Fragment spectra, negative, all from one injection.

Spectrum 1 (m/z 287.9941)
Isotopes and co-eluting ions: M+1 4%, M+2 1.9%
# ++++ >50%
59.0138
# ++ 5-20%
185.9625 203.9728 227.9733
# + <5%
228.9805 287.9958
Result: Tentative formulas, best first: C8H8N3O5P2- 0.68; C6H11NO8PS- 0.13. The first would be C8H9N3O5P2 as [M-H]-. If C8H8N3O5P2-: main product ions: 227.9733 C6H4N3O3P2-, 203.9728 C4H4N3O3P2-, 59.0138 C2H3O2-. Mass differences fit C2H4O2 to 227.9733. RT = 988 s CE 30.

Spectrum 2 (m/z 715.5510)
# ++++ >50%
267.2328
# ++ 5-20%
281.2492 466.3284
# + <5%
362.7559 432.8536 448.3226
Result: No annotation. RT = 991 s CE 30.

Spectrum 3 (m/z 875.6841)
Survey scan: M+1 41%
# ++++ >50%
801.6493 [C45H90N2O7P- (C3H6O2 lost)]
# +++ 20-50%
168.0430 [C4H11NO4P-]
# ++ 5-20%
802.6518
Result: Probably SM 41:1;O3, C46H93N2O7P, as [M+CH3COO]-. Estimated probability 0.86. RT = 991 s CE 30.

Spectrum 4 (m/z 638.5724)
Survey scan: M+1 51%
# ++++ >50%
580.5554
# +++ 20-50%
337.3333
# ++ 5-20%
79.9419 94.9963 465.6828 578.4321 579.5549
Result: Composition C39H76NO5-; not identified further. A better scan would help confirm this. Some main peaks are unassigned, so the spectrum may be mixed. RT = 993 s CE 30.

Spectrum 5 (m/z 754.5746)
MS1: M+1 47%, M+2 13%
# ++++ >50%
281.2484 [C18H33O2-]
# ++ 5-20%
490.3302 [C25H49NO6P-] 754.5756 [precursor]
# + <5%
282.2519 295.2642 472.3198 [C25H47NO5P-]
Result: Tentatively the lipid PE O-38:3 (C43H82NO7P, [M-H]-). Estimated probability 0.54. RT = 988 s CE 30.

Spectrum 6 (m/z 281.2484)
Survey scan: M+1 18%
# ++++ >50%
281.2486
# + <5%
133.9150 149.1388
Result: Best ion formula, uncertain: C18H33O2-. A better scan would help confirm this. RT = 991 s CE 30.

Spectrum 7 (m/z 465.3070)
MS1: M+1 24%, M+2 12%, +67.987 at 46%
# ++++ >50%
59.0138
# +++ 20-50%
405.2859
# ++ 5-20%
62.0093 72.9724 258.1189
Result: Tentative formulas, best first: C23H45O9- 0.28. Mass differences fit C2H4O2 to 405.2859. RT = 988 s CE 30.

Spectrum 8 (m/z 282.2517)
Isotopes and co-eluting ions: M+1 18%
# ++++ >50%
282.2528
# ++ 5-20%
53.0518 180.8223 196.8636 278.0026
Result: Best ion formula, uncertain: C18H33O2-. What was isolated is the M+1 isotope of that ion. RT = 991 s CE 30.

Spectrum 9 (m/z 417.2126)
# ++++ >50%
59.0138 [C2H3O2-]
# ++ 5-20%
57.0343 [C3H5O-] 68.9970 410.3566
Result: Best ion formula, uncertain: C20H33O9-. Estimated probability 0.84. The spectrum may be mixed. RT = 989 s CE 30.

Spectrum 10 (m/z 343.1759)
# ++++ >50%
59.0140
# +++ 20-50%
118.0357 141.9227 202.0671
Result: Best ion formula, uncertain: C17H27O7-. The spectrum may be mixed. RT = 987 s CE 30.

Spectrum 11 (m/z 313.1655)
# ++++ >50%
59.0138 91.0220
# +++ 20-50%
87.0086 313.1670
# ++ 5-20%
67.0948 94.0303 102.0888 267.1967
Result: Best ion formula, uncertain: C16H25O6-. A better scan would help confirm this. The spectrum may be mixed. RT = 988 s CE 30.

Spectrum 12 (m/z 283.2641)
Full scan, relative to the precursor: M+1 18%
# ++++ >50%
283.2642 [precursor]
# + <5%
57.0345 [C3H5O-] 83.0501 [C5H7O-]
Result: Likely formula C18H36O2 ([M-H]-, ion C18H35O2-). A better scan would help confirm this. Estimated probability 0.92. RT = 991 s CE 30.

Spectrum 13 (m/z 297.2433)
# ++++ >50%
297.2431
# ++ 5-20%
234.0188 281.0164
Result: Best ion formula, uncertain: C18H33O3-. A better scan would help confirm this. The spectrum may be mixed. RT = 992 s CE 30.

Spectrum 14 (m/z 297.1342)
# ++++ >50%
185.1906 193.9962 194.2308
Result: Best ion formula, uncertain: C15H21O6-. A better scan would help confirm this. The spectrum may be mixed. RT = 992 s CE 30.

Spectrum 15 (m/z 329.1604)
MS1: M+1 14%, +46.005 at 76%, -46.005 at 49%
# ++++ >50%
59.0138 [C2H3O2-] 329.1612 [precursor]
# +++ 20-50%
87.0088 [C3H3O3-] 143.0708 [C7H11O3- (C9H14O4 lost)] 270.7630 296.2018 311.2216
Result: Best ion formula, uncertain: C16H25O7-. A better scan would help confirm this. Estimated probability 0.89. RT = 988 s CE 30.

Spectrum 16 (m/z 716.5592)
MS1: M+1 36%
# ++++ >50%
267.2328 [C17H31O2-]
# ++ 5-20%
466.3319 716.5618 [precursor]
# + <5%
267.1951 268.2374 448.3205 [C23H47NO5P-]
Result: Likely formula C40H80NO7P ([M-H]-, ion C40H79NO7P-). Estimated probability 0.99. RT = 991 s CE 30.

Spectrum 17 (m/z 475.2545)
# ++++ >50%
59.0138 [C2H3O2-] 97.0655 [C6H9O-] 244.9752
# +++ 20-50%
52.9181 127.0544 [C10H7-] 255.8726 332.3579 348.7965
Result: Best ion formula, uncertain: C23H39O10-. A better scan would help confirm this. Estimated probability 0.83. The spectrum may be mixed. RT = 992 s CE 30.

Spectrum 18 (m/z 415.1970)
# ++++ >50%
59.0138 [C2H3O2-]
# +++ 20-50%
87.0086 [C3H3O3-]
# ++ 5-20%
94.0644 308.1600
Result: Composition C20H31O9-; not identified further. A better scan would help confirm this. Estimated probability 0.94. The spectrum may be mixed. RT = 990 s CE 30.

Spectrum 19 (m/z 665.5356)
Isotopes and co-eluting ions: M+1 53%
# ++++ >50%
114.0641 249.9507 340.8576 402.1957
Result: Likely inorganic or metal-containing ion. A better scan would help confirm this. Estimated probability 0.78. RT = 993 s CE 30.

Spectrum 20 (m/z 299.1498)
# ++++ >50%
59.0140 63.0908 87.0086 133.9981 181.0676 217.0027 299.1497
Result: Best ion formula, uncertain: C15H23O6-. A better scan would help confirm this. The spectrum may be mixed. RT = 993 s CE 30.

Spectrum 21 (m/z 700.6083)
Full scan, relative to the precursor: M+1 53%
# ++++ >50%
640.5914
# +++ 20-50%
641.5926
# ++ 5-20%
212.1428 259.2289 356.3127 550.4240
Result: Best ion formula, uncertain: C41H82NO7-. RT = 987 s CE 30.

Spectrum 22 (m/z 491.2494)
# ++++ >50%
59.0139 [C2H3O2-] 98.0226 99.0453 [C5H7O2-] 120.1631 123.0664 [C4H11O4-] 413.9866
Result: Best ion formula, uncertain: C23H39O11-. Another ion of the same compound would help confirm this. Estimated probability 0.77. The spectrum may be mixed. RT = 990 s CE 30.

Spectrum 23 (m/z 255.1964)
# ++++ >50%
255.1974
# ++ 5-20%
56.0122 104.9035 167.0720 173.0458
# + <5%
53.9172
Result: Best ion formula, uncertain: C15H27O3-. A better scan would help confirm this. The spectrum may be mixed. RT = 988 s CE 30.

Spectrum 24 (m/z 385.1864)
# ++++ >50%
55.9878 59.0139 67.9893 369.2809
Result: Best ion formula, uncertain: C19H29O8-. A better scan would help confirm this. The spectrum may be mixed. RT = 990 s CE 30.

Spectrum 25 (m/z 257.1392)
# ++++ >50%
257.1401 [precursor]
# +++ 20-50%
97.0666 [C6H9O- (C7H12O4 lost)] 137.0622 153.0918 [C9H13O2- (C4H8O3 lost)] 155.0726
Result: Best ion formula, uncertain: C13H21O5-. Estimated probability 0.85. The spectrum may be mixed. RT = 990 s CE 30.

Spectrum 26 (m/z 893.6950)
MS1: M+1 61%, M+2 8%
# ++++ >50%
168.0431 [C4H11NO4P-] 819.6585 [C45H92N2O8P- (C3H6O2 lost)]
# ++ 5-20%
281.2489 [C18H33O2-] 282.2560 304.8055 417.0613 590.5642 [C35H77NO3P-] 729.5546 820.6648 864.4855
Result: Tentatively the lipid SM 41:0;O4 (C46H95N2O8P, [M+CH3COO]-). Estimated probability 0.93. RT = 989 s CE 30.

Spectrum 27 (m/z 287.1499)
# ++++ >50%
59.0138 [C2H3O2-]
# ++ 5-20%
203.9739 227.9734
# + <5%
58.8933 66.0544 91.0806 185.9629 199.0604
Result: Best ion formula, uncertain: C14H23O6-. Estimated probability 0.57. The spectrum may be mixed. RT = 989 s CE 30.

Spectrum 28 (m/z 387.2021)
# ++++ >50%
59.0137 [C2H3O2-]
# +++ 20-50%
143.0716 [C7H11O3-] 387.2026 [precursor]
# ++ 5-20%
110.1263 158.9766 366.9828
Result: Best ion formula, uncertain: C19H31O8-. Estimated probability 0.74. The spectrum may be mixed. RT = 991 s CE 30.

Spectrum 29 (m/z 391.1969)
# ++++ >50%
59.0138 [C2H3O2-]
# ++ 5-20%
53.9195 57.0347 [C3H5O-] 113.1433 142.9014
Result: Best ion formula, uncertain: C18H31O9-. Estimated probability 0.85. The spectrum may be mixed. RT = 988 s CE 30.

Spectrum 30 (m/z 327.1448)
# ++++ >50%
59.0139 [C2H3O2-] 87.0085 [C3H3O3-]
# +++ 20-50%
310.8449
Result: Best ion formula, uncertain: C16H23O7-. A better scan would help confirm this. Estimated probability 0.84. The spectrum may be mixed. RT = 991 s CE 30.

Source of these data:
Acquired on: Thermo Orbitrap ID-X Tribrid
Method: negative mode lipidomics, C18
Run type: pooled QC
Sample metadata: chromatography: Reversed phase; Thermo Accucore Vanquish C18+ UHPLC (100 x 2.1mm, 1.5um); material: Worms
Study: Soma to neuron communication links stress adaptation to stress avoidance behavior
